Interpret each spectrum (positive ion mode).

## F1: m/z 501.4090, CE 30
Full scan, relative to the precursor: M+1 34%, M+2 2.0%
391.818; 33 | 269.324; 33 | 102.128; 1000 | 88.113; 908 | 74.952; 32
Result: Formula: undetermined. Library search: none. Retention 4.7 min.

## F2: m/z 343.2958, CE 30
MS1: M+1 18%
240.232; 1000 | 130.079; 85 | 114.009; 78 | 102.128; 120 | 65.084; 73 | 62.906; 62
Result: Tentative composition C19H39N2O3+. Retention 4.7 min.

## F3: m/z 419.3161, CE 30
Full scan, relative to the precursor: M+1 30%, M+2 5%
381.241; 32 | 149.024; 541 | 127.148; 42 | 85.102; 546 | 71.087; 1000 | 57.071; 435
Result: Tentative formulas, best first: C26H43O4+ (score 0.79, explains 70%). Top candidate: [M+H]+ of C26H42O4. Assuming C26H43O4+: peaks explained: 149.024 C8H5O3+, 85.102 C6H13+, 71.087 C5H11+, 57.071 C4H9+. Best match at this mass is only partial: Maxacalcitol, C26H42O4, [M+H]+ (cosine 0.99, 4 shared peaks). Retention 4.6 min.

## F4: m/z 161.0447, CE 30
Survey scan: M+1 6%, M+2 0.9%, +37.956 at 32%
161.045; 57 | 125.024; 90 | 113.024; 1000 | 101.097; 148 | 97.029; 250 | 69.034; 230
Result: Precursor loses CH2O2 + H2O to 97.029. Fragments: 113.024 C5H5O3+, 97.029 C5H5O2+. Tentative composition C6H9O5+. Retention 4.6 min.
Structure candidates for C6H8O5 [M+H]+, most likely first: 2-(1,2-dihydroxyethyl)-4-hydroxy-2H-furan-5-one, O=C1OC(C(O)CO)C=C1O (0.13); 2-[(1S)-1,2-dihydroxyethyl]-3-hydroxy-2H-furan-5-one, O=C1C=C(O)C(C(O)CO)O1 (0.05); none of these (0.82)

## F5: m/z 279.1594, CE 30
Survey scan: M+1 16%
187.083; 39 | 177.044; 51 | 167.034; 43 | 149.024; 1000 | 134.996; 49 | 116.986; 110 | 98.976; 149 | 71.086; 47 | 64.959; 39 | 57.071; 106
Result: Fragments: 167.034 C8H7O4+, 149.024 C8H5O3+, 71.086 C5H11+, 57.071 C4H9+. C16H23O4+; most likely C16H22O4 as [M+H]+. No structure assigned. Class: Benzene and substituted derivatives. Retention 4.6 min.
Structure candidates for C16H22O4 [M+H]+, most likely first: MEHP, CCCCC(CC)COC(=O)c1ccccc1C(=O)O (0.30); Dibutyl phthalate, CCCCOC(=O)c1ccccc1C(=O)OCCCC (0.08); Octyl hydrogen phthalate, CCCCCCCCOC(=O)c1ccccc1C(=O)O (0.06); Diisobutyl phthalate, CC(C)COC(=O)c1ccccc1C(=O)OCC(C)C (0.04); none of these (0.52)

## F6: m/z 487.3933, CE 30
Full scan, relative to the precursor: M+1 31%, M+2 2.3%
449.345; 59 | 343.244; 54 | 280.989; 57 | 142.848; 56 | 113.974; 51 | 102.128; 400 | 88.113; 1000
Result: Tentative formulas, best first: C27H55N2O3S+ (score 0.17, explains 66%). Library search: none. Retention 4.7 min.

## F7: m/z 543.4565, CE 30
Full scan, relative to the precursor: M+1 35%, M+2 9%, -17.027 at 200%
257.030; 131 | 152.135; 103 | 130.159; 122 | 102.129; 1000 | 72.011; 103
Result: Tentative composition C27H63N2O8+. This ion alone may not settle the call. Retention 4.7 min.

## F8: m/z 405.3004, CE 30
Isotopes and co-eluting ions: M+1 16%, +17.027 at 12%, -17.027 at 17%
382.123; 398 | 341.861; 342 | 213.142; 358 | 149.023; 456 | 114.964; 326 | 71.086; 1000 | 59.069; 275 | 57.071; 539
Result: Fragment formulas: 71.086 C5H11+, 57.071 C4H9+. Tentative composition C25H41O4+. Retention 4.6 min.

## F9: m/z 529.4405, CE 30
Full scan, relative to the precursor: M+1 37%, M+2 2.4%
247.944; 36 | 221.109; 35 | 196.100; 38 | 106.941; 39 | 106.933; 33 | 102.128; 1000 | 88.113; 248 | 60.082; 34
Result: Formula: undetermined. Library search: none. Retention 4.7 min.

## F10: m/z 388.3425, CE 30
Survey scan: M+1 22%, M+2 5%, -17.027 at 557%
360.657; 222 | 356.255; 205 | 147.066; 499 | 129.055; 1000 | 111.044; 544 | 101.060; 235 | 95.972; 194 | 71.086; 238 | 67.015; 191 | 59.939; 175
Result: Assigned ions: 147.066 C6H11O4+, 129.055 C6H9O3+, 111.044 C6H7O2+, 71.086 C5H11+. Likely Di(2-ethylhexyl) adipate, CCCCC(CC)COC(=O)CCCCC(=O)OCC(CC)CCCC (C22H42O4, [M+NH4]+). Retention 4.6 min.
Structure candidates for C22H42O4 [M+NH4]+, most likely first: Di(2-ethylhexyl) adipate, CCCCC(CC)COC(=O)CCCCC(=O)OCC(CC)CCCC (0.89); none of these (0.11)

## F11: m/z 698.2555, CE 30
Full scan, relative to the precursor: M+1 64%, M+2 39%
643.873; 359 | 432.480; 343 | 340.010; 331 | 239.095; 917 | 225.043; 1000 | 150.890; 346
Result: Reads as siloxane background ion. A better scan would help confirm this. Retention 4.7 min.

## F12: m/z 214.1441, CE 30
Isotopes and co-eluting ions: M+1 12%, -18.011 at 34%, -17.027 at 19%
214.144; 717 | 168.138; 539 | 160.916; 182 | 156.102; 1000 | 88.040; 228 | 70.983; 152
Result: C11H20NO3+; most likely C11H19NO3 as [M+H]+. No structure assigned. Class: Carboxylic acids and derivatives. A better scan would help confirm this. Retention 4.6 min.
Structure candidates for C11H19NO3 [M+H]+, most likely first: CC(=O)CC(C)NC1(C(=O)O)CCCC1 (in silico) (0.18); none of these (0.82)

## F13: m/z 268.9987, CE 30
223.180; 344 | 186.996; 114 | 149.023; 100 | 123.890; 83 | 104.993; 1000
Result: Reads as salt cluster ion (C6H9O6Na4+). A better scan would help confirm this. The spectrum may be mixed. Retention 4.6 min.

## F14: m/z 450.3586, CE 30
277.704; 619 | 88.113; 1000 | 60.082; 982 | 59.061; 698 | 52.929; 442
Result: Tentative composition C27H48NO4+. This ion alone may not settle the call. The spectrum may be mixed. Retention 4.6 min.

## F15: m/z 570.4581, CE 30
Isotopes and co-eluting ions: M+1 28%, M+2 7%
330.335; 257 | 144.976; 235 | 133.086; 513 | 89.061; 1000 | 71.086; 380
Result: Tentative composition C29H64NO9+. Retention 4.7 min.
Structure candidates for C29H60O9 [M+NH4]+, most likely first: CCCCCCCCCCCCCOCCOCCOCCOCCOCCOCCOCCOCCO (0.07); CCCCCCCCOCCOCCOCCOCCOCCOCCOCCOCCOCCCCC (0.03); none of these (0.90)

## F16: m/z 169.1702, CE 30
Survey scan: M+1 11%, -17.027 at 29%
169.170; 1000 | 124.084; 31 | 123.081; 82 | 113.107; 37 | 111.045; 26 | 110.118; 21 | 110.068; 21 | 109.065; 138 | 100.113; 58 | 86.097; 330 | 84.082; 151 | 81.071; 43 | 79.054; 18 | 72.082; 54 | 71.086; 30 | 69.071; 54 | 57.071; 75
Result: Precursor loses C4H8 to 113.107. Main product ions: 86.097 C5H12N+, 84.082 C5H10N+, 57.071 C4H9+. C10H21N2+; most likely C10H20N2 as [M+H]+. No structure assigned. Retention 4.7 min.

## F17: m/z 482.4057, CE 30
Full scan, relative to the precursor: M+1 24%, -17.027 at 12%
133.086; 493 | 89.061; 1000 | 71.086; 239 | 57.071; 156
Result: Peaks explained: 71.086 C5H11+, 57.071 C4H9+. [M+NH4]+ of C25H52O7; a weak lead is CCCCCCCCCCCCCOCCOCCOCCOCCOCCOCCO or something close to it. Retention 4.6 min.
Structure candidates for C25H52O7 [M+NH4]+, most likely first: CCCCCCCCCCCCCOCCOCCOCCOCCOCCOCCO (0.34); CC(C)CCCCCCCCCCOCCOCCOCCOCCOCCOCCO (0.04); none of these (0.62)

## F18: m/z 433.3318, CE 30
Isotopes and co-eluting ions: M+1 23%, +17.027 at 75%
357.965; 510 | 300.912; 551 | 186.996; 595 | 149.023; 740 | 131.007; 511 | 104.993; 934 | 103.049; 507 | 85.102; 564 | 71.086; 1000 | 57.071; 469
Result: Tentative composition C27H45O4+. A better scan would help confirm this. Much of the strong signal is not assigned to this ion. Retention 4.7 min.

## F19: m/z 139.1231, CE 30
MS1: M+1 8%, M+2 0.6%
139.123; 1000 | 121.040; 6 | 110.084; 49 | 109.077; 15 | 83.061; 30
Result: Precursor loses C4H8 to 83.061. Fragments: 109.077 C6H9N2+, 83.061 C4H7N2+. C8H15N2+; most likely C8H14N2 as [M+H]+. No structure assigned. Retention 4.7 min.

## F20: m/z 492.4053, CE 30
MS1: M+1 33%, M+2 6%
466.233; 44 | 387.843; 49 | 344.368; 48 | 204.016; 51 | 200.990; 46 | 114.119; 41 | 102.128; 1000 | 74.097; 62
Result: Tentative composition C30H54NO4+. A better scan would help confirm this. Retention 4.7 min.

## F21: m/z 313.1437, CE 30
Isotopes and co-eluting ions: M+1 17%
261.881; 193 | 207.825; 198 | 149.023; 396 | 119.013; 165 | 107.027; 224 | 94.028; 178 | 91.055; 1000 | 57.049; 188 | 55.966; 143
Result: [M+H]+ of C19H20O4; a weak lead is Benzyl butyl phthalate, CCCCOC(=O)c1ccccc1C(=O)OCc1ccccc1 or something close to it. Retention 4.7 min.

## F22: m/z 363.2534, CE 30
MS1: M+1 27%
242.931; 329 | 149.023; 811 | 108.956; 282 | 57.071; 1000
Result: Peaks explained: 149.023 C8H5O3+, 57.071 C4H9+. [M+H]+ of C22H34O4; a weak lead is Diheptyl phthalate, CCCCCCCOC(=O)c1ccccc1C(=O)OCCCCCCC or something close to it. Retention 4.7 min.
Structure candidates for C22H34O4 [M+H]+, most likely first: Diisoheptyl phthalate, CC(C)CCCCOC(=O)c1ccccc1C(=O)OCCCCC(C)C (0.30); Diheptyl phthalate, CCCCCCCOC(=O)c1ccccc1C(=O)OCCCCCCC (0.11); Butyl decyl phthalate, CCCCCCCCCCOC(=O)c1ccccc1C(=O)OCCCC (0.03); none of these (0.56)

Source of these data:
Source: Homo sapiens
Instrument: Thermo Q Exactive Orbitrap
Study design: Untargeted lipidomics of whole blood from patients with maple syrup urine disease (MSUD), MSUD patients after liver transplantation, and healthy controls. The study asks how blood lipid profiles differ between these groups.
Run details: extract: methanol; clinical group: healthy control; material: whole blood; method: reversed-phase C18, positive mode; chromatography: Reversed phase; Phenomenex Kinetex C18 (30 x 2.1mm,1.7um)
Project: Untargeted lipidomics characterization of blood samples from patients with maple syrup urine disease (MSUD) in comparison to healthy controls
